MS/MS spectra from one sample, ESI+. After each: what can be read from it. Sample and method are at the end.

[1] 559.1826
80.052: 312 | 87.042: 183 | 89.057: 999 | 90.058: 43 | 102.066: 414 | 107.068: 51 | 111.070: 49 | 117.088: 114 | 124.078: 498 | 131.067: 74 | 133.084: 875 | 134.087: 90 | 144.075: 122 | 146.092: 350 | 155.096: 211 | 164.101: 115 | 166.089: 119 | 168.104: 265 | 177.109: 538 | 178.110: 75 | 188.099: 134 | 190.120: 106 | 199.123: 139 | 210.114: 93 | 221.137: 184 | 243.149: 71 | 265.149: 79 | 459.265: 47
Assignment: By mass alone: 146.092 C5H12N3O2+, 102.066 C3H8N3O+. No formula scored well. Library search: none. Retention 263 s.

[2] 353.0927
108.044: 189 C6H6NO+ | 115.053: 88 | 123.081: 81 C8H11O+ | 134.058: 114 | 140.046: 143 C5H6N3O2+ | 142.055: 98 | 150.041: 85 | 156.077: 111 C6H10N3O2+ | 160.072: 166 C5H10N3O3+ | 174.989: 88 | 182.094: 88 | 195.949: 91 | 198.021: 449 | 204.102: 88 C12H14NO2+ | 205.100: 101 | 208.971: 98 | 218.056: 85 C10H8N3O3+ | 221.125: 127 | 229.125: 94 | 249.999: 81 | 264.934: 81 | 272.050: 104 C13H10N3O2S+ (CH7NO3 lost) | 317.293: 91 | 325.030: 104 | 325.125: 117 | 336.179: 111 | 337.142: 120 | 353.091: 999 C14H17N4O5S+ precursor
Assignment: Best ion formula, uncertain: C14H17N4O5S+. Class: Benzene and substituted derivatives. Retention 184 s.
Possible structures (probability): sulfanitran, CC(=O)Nc1ccc(S(=O)(=O)Nc2ccc([N+](=O)[O-])cc2)cc1 as [M+NH4]+, p=0.30; COc1cc(NS(=O)(=O)c2ccc(NC(C)=O)cc2)nc(OC)n1 as [M+H]+, p=0.03; not listed, p=0.67

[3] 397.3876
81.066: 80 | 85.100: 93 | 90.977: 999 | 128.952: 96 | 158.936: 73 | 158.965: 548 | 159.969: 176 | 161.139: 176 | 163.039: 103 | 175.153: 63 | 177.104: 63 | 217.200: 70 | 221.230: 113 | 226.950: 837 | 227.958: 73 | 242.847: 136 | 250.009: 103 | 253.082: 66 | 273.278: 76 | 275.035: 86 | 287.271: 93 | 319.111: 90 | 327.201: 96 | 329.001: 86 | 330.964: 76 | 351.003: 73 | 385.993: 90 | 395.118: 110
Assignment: By mass alone: 161.139 C6H17N4O+, 85.100 C6H13+. No formula scored well. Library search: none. Retention 603 s.

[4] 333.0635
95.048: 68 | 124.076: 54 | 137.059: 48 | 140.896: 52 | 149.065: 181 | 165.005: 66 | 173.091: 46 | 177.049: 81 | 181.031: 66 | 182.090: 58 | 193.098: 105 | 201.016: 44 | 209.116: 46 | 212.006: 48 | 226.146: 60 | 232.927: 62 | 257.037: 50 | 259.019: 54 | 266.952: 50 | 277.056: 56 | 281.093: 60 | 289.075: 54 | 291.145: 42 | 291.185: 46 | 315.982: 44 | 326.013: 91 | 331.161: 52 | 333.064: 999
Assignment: Composition C12H14N4NaO4S+; not identified further. This ion alone may not settle the call. Retention 168 s.

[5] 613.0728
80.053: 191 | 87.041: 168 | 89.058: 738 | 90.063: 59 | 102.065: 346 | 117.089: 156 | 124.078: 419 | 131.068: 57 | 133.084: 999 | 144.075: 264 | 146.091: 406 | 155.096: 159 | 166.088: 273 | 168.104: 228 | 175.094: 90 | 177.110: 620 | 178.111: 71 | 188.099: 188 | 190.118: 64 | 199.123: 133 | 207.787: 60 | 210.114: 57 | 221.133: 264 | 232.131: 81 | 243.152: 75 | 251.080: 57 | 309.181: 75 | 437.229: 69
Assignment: By mass alone: 146.091 C5H12N3O2+, 102.065 C3H8N3O+. No formula scored well. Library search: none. Retention 264 s.

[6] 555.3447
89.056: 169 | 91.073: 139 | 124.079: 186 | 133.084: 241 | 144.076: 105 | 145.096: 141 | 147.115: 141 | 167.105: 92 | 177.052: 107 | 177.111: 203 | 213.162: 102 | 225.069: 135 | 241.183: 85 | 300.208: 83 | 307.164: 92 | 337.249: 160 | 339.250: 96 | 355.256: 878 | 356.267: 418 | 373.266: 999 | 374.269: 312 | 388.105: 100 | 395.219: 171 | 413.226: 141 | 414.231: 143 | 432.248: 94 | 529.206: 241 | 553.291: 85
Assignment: By mass alone: 145.096 C6H13N2O2+, 144.076 C5H10N3O2+. No formula scored well. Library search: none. Retention 269 s.

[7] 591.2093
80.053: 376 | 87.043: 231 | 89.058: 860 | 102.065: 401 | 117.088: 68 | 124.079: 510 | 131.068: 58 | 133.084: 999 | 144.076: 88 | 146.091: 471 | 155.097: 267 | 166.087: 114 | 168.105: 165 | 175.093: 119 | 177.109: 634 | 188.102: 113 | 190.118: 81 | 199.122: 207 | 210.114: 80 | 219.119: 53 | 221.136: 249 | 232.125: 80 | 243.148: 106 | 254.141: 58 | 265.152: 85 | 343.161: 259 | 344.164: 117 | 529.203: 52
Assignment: By mass alone: 144.076 C5H10N3O2+, 102.065 C3H8N3O+. No formula scored well. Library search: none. Retention 264 s.

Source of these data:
Organism: Homo sapiens
MS platform: impact
Study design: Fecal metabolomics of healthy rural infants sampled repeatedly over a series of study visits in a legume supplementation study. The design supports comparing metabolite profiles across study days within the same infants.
Time: day 2
Clinical group: healthy
Extract: ethanol-water (9:1)
Material: feces
Method: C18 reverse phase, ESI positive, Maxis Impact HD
Project: Malawi Legume Study
Tags: Stool, metabolomics
Accession: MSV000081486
